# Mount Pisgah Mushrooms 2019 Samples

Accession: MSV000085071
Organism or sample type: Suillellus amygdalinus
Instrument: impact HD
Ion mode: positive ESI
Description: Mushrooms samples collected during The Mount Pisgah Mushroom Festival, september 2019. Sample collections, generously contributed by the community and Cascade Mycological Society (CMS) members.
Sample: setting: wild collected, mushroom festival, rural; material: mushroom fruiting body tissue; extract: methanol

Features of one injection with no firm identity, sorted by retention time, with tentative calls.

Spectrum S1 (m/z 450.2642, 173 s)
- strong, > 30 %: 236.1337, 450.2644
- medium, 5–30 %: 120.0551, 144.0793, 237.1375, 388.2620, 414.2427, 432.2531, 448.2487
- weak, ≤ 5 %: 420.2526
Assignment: Precursor loses H2O to 432.2531. Low-mass fragments fit 120.0551 C6H6N3+.

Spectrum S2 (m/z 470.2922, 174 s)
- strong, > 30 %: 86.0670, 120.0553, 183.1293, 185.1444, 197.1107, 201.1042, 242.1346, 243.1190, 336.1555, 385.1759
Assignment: Low-mass fragments fit 120.0553 C6H6N3+.

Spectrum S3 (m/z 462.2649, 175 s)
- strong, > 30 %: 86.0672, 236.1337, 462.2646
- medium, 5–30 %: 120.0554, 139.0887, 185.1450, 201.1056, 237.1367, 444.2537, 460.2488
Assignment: Precursor loses H2O to 444.2537. Low-mass fragments fit 120.0554 C6H6N3+.

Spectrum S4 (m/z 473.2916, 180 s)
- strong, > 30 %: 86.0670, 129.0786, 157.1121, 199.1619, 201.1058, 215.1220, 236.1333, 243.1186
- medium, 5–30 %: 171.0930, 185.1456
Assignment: Unassigned.

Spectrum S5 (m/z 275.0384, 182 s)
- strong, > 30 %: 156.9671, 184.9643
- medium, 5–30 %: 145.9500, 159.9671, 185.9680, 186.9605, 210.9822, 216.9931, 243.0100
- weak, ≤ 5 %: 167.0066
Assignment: Reads as inorganic or metal-containing ion. Confidence 0.80.

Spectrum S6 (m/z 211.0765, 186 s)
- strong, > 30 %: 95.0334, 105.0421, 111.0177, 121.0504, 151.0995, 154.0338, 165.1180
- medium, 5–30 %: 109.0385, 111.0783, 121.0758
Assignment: Unknown.

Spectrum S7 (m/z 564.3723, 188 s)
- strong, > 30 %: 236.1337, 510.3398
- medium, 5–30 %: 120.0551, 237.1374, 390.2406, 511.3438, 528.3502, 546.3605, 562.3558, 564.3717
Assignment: Precursor loses H2O to 546.3605, 2 H2O to 528.3502, 3 H2O to 510.3398. Low-mass fragments fit 120.0551 C6H6N3+.

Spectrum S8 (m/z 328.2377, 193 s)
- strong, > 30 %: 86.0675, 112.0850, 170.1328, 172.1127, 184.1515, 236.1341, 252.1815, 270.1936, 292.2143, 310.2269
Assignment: Precursor loses H2O to 310.2269. Low-mass fragments fit 172.1127 C12H14N+.

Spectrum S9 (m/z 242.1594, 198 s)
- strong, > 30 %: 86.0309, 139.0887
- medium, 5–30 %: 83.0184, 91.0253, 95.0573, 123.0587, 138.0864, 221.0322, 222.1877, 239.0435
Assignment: Unknown.

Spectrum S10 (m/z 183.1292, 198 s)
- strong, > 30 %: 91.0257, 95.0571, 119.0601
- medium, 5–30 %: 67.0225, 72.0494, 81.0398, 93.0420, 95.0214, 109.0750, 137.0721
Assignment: Unknown.

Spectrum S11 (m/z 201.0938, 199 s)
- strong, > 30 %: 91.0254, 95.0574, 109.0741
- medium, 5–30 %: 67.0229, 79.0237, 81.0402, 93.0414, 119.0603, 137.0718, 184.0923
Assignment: No confident match or formula.

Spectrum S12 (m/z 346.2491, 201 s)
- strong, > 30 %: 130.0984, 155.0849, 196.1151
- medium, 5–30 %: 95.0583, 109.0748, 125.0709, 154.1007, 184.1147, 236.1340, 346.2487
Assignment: Low-mass fragments fit 155.0849 C12H11+.

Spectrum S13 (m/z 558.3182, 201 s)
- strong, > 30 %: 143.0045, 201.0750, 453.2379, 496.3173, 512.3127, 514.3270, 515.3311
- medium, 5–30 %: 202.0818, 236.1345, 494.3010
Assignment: Precursor loses CO2 to 514.3270, CH2O2 to 512.3127, CH2O2 + H2O to 494.3010.

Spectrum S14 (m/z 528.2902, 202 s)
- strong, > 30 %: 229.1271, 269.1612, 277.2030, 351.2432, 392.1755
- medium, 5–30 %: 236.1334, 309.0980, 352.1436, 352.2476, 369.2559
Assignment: Unknown.

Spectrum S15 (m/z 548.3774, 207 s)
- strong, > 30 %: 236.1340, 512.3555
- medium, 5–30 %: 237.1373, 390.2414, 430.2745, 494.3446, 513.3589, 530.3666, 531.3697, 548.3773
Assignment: Precursor loses H2O to 530.3666, 2 H2O to 512.3555, 3 H2O to 494.3446.

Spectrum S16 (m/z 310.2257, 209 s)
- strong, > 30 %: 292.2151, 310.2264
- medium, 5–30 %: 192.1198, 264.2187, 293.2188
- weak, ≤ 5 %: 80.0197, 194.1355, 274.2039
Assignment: Precursor loses H2O to 292.2151, CH2O2 to 264.2187.

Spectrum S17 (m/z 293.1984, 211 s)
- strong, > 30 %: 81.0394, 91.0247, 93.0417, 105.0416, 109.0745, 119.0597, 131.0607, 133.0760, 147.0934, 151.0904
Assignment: Low-mass fragments fit 133.0760 C8H9N2+, 131.0607 C8H7N2+, 119.0597 C7H7N2+.

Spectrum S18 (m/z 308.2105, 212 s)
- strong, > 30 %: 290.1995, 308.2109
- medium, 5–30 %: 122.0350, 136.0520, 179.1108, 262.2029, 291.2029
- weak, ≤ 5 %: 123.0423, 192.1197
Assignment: Formula candidates: C13H31N3O3P+, score 0.11. Precursor loses H2O to 290.1995.

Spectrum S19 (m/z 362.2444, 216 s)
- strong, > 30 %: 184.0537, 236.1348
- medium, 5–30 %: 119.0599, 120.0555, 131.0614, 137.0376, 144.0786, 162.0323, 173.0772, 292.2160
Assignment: Best ion formula, uncertain: C20H32N3O3+. This ion alone may not settle the call.

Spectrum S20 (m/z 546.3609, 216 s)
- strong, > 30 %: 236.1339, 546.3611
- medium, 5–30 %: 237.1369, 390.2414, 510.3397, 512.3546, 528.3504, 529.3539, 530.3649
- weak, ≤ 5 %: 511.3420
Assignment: Precursor loses H2O to 528.3504, 2 H2O to 510.3397.

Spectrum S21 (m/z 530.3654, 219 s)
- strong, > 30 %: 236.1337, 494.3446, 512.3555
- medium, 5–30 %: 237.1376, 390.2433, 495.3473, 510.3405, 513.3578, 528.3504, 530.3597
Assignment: Precursor loses H2O to 512.3555, 2 H2O to 494.3446.

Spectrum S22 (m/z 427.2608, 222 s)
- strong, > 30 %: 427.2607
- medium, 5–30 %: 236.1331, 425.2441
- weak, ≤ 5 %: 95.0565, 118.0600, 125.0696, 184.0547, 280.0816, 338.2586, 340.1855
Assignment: No confident match or formula.

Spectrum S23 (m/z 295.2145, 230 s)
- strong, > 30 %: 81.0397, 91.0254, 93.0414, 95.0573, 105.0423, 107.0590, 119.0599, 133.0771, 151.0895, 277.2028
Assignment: Precursor loses H2O to 277.2028. Low-mass fragments fit 119.0599 C7H7N2+.

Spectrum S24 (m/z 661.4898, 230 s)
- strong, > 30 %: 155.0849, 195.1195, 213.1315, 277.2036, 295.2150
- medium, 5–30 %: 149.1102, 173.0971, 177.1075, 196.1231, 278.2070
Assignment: Low-mass fragments fit 155.0849 C12H11+.

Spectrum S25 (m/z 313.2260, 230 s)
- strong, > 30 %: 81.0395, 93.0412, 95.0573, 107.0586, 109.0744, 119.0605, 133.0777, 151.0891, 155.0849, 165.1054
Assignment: Low-mass fragments fit 155.0849 C12H11+, 119.0605 C7H7N2+.

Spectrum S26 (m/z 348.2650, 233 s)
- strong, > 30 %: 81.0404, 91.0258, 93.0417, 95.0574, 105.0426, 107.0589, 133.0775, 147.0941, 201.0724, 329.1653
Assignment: Best ion formula, uncertain: C20H34N3O2+. Some main peaks are unassigned, so the spectrum may be mixed.

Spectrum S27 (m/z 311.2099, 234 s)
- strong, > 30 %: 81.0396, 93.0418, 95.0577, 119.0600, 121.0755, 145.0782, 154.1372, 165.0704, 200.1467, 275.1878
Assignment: Precursor loses 2 H2O to 275.1878. Low-mass fragments fit 121.0755 C7H9N2+, 119.0600 C7H7N2+.

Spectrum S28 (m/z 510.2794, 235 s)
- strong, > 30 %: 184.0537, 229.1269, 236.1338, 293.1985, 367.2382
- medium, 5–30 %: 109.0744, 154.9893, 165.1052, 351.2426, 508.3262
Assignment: Not annotated.

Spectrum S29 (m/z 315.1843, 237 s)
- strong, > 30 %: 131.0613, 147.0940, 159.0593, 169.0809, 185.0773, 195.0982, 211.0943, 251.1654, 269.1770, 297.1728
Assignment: Precursor loses H2O to 297.1728, CH2O2 to 269.1770.

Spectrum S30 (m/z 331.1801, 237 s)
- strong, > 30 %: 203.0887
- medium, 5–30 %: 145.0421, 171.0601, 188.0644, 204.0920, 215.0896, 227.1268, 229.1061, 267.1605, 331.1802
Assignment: Formula candidates: C14H27N4O3S+, score 0.12.

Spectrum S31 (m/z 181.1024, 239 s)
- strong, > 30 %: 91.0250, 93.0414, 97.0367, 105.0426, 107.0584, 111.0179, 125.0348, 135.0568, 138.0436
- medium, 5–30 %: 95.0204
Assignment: Unassigned.

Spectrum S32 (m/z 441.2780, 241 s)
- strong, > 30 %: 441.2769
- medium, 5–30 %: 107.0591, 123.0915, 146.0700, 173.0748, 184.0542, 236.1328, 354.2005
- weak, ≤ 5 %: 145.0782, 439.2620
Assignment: Low-mass fragments fit 123.0915 C7H11N2+.

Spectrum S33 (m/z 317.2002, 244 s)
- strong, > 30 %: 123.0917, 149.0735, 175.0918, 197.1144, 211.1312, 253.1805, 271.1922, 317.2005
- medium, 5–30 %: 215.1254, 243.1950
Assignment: Low-mass fragments fit 123.0917 C7H11N2+.

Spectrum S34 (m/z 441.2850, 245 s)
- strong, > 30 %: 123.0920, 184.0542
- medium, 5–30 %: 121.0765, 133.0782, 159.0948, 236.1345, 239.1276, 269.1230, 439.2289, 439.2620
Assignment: Low-mass fragments fit 123.0920 C7H11N2+, 121.0765 C7H9N2+.
